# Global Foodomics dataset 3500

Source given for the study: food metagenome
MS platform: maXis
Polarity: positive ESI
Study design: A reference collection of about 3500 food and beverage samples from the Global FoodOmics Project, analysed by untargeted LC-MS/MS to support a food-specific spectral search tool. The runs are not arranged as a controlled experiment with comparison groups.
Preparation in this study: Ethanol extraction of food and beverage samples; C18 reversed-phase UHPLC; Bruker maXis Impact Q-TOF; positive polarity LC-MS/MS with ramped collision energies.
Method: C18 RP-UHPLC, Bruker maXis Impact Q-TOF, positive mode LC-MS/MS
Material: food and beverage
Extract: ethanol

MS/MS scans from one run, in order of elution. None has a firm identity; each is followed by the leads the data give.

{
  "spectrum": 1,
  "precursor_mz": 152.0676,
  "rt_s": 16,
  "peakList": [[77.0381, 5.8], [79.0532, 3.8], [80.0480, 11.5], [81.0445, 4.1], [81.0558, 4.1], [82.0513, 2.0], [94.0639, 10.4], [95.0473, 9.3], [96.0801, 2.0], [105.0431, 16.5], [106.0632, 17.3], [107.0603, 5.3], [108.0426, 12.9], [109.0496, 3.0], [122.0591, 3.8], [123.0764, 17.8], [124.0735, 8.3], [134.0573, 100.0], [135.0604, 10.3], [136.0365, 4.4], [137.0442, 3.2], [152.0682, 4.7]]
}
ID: Precursor loses H2O to 134.0573. Low-mass fragments fit 94.0639 C6H8N+.

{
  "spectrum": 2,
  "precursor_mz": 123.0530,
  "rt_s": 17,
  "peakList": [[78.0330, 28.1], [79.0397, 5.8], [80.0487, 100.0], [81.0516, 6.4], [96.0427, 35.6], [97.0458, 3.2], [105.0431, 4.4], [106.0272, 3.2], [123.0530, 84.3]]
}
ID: Precursor loses HCN to 96.0427. Low-mass fragments fit 80.0487 C5H6N+, 78.0330 C5H4N+.

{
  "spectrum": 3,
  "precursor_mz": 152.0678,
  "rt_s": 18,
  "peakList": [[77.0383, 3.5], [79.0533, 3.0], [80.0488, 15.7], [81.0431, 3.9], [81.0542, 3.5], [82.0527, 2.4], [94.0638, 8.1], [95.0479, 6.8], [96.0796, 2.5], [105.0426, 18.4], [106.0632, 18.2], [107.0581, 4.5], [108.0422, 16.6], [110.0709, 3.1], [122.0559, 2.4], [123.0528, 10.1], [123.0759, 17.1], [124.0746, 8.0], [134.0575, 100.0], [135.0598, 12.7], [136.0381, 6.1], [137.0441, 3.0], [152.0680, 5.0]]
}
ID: Precursor loses H2O to 134.0575. Ion formula probably C6H11NNaO2+. Another ion of the same compound would help confirm this.

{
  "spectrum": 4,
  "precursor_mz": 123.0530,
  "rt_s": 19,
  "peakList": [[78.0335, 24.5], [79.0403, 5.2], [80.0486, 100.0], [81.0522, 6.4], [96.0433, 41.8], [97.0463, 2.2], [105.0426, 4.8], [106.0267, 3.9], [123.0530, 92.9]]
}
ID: Low-mass fragments fit 80.0486 C5H6N+, 78.0335 C5H4N+.

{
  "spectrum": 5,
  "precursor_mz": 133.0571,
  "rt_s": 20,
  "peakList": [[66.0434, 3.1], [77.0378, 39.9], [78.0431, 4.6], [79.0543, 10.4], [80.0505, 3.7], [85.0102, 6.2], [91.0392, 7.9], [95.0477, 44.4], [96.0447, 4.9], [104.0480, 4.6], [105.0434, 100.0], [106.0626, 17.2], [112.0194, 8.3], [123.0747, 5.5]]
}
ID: Not annotated.

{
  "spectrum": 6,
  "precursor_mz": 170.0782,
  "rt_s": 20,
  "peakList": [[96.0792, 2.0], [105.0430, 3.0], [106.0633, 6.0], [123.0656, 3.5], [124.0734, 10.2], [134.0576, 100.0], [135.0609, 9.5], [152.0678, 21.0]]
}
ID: Precursor loses H2O to 152.0678. Candidate ion formulas, none certain: C6H13NNaO3+ 0.10.

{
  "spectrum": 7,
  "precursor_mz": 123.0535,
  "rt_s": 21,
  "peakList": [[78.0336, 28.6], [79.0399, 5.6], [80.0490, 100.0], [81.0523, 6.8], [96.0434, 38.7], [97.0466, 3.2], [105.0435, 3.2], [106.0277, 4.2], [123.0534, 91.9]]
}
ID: Low-mass fragments fit 80.0490 C5H6N+, 78.0336 C5H4N+.

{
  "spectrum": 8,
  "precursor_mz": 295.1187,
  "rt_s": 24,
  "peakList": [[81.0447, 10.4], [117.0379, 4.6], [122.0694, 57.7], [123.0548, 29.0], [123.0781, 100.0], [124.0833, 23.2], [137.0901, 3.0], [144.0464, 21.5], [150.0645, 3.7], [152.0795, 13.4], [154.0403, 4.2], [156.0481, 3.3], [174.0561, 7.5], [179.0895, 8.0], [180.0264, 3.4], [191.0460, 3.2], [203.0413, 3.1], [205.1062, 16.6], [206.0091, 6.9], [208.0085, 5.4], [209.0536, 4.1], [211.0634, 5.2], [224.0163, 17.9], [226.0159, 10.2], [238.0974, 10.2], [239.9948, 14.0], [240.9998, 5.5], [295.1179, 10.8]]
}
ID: Low-mass fragments fit 123.0548 C6H7N2O+, 81.0447 C4H5N2+.

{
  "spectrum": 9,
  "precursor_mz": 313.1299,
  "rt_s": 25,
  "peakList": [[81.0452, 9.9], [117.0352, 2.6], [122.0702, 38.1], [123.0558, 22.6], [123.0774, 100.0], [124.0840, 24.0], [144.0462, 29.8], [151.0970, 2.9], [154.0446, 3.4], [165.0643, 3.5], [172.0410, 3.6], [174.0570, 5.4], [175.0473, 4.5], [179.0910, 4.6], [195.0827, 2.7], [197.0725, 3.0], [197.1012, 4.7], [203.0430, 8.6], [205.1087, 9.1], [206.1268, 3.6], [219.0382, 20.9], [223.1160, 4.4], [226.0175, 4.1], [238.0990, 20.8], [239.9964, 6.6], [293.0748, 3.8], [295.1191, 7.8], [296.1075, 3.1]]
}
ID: Low-mass fragments fit 122.0702 C6H8N3+, 81.0452 C4H5N2+.

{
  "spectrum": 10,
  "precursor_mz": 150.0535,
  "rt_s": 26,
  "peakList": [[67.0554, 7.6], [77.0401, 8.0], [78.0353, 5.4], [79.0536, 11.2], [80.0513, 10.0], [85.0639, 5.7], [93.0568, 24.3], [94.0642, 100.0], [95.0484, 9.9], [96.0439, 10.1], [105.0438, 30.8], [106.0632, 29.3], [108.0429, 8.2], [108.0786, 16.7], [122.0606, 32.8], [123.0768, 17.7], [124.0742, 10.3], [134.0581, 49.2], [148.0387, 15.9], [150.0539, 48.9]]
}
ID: Precursor loses CO2 to 106.0632. Assigned ions: 96.0439 C5H6NO+, 94.0642 C6H8N+, 79.0536 C6H7+. The ion is C8H8NO2+.

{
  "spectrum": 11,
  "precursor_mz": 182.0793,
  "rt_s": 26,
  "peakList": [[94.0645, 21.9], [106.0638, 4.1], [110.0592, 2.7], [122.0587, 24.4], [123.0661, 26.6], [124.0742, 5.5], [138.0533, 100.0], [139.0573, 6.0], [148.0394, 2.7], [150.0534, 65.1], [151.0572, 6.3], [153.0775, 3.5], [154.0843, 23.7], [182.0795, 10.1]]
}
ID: Precursor loses CO to 154.0843, CH4O to 150.0534, C2H4O2 to 122.0587. Low-mass fragments fit 94.0645 C6H8N+.

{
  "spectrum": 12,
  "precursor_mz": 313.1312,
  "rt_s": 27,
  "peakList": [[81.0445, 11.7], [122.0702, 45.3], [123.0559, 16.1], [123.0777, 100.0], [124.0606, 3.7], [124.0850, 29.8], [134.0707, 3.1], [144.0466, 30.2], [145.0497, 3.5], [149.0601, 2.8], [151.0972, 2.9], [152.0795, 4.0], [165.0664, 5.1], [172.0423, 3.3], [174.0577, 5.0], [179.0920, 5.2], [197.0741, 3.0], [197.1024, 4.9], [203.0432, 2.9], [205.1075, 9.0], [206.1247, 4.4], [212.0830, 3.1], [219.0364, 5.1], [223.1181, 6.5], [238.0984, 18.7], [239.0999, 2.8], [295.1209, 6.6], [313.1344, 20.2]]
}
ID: Precursor loses C2H5NO2 to 238.0984. Low-mass fragments fit 122.0702 C6H8N3+, 81.0445 C4H5N2+. Candidate ion formulas, none certain: C13H21N4O3S+ 0.23.

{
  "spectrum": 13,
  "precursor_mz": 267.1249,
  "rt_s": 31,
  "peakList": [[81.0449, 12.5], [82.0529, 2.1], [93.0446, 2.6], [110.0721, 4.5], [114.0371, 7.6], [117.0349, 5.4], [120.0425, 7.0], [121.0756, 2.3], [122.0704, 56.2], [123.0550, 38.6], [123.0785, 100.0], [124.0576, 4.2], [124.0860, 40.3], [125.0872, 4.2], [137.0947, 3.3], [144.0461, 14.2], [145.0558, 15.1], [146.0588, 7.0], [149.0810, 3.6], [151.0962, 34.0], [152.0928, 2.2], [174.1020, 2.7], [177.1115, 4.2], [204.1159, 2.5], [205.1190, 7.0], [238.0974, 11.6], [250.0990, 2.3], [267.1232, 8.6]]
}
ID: Candidate ion formulas, none certain: C15H15N4O+ 0.79. If right, neutral C15H14N4O, [M+H]+. Under C15H15N4O+: fragments: 151.0962 C7H11N4+, 123.0550 C6H7N2O+, 122.0704 C6H8N3+, 81.0449 C4H5N2+.

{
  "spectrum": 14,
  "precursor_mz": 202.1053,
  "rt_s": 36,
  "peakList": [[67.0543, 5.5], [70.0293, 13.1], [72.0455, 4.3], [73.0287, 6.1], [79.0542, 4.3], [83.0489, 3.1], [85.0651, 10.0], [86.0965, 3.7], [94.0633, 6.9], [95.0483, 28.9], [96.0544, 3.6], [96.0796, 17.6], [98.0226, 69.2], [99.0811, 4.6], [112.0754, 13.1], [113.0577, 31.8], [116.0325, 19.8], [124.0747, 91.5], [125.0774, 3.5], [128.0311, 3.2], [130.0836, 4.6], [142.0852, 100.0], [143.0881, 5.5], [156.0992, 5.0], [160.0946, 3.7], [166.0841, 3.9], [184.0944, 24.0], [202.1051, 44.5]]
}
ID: Precursor loses H2O to 184.0944. Peaks explained: 142.0852 C7H12NO2+, 98.0226 C4H4NO2+, 96.0796 C6H10N+, 95.0483 C6H7O+. Ion formula probably C9H16NO4+.
Chance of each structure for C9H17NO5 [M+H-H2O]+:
- pantothenic acid, CC(C)(CO)C(O)C(=O)NCCC(=O)O: 0.21
- none of these: 0.79

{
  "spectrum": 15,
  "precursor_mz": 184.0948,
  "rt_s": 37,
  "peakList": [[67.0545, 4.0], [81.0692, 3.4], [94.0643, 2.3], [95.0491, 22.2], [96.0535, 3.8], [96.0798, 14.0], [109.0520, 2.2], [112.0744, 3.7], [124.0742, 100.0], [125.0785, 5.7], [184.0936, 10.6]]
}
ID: Low-mass fragments fit 96.0798 C6H10N+, 95.0491 C6H7O+. Candidate ion formulas, none certain: C7H15NNaO3+ 0.11.

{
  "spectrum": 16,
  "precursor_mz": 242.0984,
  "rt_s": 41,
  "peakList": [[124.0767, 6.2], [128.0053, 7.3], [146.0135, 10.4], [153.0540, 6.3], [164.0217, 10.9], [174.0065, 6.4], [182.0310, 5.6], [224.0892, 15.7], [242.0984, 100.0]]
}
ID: Ion formula probably C9H17NNaO5+. Another ion of the same compound would help confirm this.

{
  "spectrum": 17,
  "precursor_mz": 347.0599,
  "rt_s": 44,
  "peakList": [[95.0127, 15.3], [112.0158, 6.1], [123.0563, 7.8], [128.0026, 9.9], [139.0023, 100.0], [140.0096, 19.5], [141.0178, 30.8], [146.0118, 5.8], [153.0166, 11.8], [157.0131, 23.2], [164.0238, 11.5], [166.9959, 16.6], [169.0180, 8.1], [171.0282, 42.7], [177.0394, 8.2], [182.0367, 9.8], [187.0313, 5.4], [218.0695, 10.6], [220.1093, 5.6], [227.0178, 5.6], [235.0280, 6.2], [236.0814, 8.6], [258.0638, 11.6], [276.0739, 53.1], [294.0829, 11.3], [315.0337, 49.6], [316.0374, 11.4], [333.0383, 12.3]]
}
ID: Precursor loses C6H8O6 to 171.0282, C6H12O6 to 166.9959. Low-mass fragments fit 95.0127 C5H3O2+.

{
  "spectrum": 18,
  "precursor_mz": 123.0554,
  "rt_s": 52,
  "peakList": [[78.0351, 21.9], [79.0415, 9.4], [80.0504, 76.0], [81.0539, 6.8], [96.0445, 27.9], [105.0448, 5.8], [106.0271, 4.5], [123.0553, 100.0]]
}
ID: Precursor loses HCN to 96.0445. Ion formula probably C6H7N2O+. The call may need more than this one scan.

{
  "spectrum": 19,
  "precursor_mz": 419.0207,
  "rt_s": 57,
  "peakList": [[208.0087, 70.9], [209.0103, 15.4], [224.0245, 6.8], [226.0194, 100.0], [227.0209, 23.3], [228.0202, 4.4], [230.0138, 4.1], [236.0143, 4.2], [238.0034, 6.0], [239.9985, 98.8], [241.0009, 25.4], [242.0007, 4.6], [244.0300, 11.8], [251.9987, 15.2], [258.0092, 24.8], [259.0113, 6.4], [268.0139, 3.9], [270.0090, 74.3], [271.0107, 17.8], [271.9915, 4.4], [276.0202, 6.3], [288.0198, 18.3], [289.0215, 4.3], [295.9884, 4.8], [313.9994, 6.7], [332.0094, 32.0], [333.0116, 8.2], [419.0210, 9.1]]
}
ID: Candidate ion formulas, none certain: C14H15N2O9S2+ 0.20.
